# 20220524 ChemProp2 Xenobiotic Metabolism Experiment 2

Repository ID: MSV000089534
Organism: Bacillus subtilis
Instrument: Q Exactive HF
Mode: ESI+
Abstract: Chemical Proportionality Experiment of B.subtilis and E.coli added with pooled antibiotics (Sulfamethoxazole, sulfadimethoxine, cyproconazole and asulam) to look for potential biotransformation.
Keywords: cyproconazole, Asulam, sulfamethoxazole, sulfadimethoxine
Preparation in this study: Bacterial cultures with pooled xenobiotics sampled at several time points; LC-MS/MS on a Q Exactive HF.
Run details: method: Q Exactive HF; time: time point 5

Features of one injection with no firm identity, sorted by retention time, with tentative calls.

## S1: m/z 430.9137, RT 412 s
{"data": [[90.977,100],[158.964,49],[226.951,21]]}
Reads as salt cluster ion (C6H6O12Na7+). (p = 0.84)

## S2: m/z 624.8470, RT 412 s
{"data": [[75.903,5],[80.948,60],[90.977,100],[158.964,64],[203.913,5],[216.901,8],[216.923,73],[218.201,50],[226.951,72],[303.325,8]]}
Reads as inorganic or metal-containing ion. (p = 0.80)

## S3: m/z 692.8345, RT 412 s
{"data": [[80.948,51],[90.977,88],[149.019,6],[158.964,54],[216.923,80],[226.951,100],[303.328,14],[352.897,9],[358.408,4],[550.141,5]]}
Reads as inorganic or metal-containing ion. (p = 0.80)

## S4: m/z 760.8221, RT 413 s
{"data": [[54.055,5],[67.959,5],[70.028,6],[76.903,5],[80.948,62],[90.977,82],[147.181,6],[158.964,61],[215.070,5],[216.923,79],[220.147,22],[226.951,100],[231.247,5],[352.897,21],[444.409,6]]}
Reads as salt cluster ion (C10H10O20ClNa12+). (p = 0.89)

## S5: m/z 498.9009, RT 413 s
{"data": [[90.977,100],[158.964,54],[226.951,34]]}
Reads as salt cluster ion (C7H3O10F6Na6+). (p = 0.96)

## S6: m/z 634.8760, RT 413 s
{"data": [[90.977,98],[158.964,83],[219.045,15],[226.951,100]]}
Reads as inorganic or metal-containing ion. (p = 0.80)

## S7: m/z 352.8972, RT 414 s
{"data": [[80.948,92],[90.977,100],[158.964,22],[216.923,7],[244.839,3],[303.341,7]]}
Reads as inorganic or metal-containing ion. (p = 0.80)

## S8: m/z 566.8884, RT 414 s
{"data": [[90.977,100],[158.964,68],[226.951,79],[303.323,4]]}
Reads as inorganic or metal-containing ion. (p = 0.80)

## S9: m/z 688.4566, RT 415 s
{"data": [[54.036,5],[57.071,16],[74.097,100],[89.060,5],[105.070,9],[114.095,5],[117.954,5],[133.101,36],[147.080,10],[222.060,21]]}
By mass alone: 147.080 C10H11O+, 133.101 C10H13+, 105.070 C8H9+, 74.097 C4H12N+. No confident formula. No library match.

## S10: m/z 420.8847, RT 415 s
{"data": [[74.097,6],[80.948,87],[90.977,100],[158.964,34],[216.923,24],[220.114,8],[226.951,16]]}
Reads as inorganic or metal-containing ion. (p = 0.80)

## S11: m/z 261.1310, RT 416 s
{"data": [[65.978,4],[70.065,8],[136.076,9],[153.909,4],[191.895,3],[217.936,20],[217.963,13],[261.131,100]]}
By mass alone: 136.076 C8H10NO+, 70.065 C4H8N+. No confident formula. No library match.

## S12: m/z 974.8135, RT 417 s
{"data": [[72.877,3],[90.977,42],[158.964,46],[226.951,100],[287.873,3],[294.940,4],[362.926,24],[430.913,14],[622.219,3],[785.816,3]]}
Reads as salt cluster ion (C14H10O24F6Na13+). (p = 0.88)

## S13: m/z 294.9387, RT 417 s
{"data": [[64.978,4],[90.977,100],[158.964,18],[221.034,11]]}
Reads as inorganic or metal-containing ion. (p = 0.80)

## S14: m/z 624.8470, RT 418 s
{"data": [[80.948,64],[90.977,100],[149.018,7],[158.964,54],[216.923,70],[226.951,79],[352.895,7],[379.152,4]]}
Reads as inorganic or metal-containing ion. (p = 0.80)

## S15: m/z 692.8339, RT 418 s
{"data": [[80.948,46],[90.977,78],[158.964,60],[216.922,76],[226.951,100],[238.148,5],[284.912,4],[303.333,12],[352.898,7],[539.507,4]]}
Reads as inorganic or metal-containing ion. (p = 0.80)
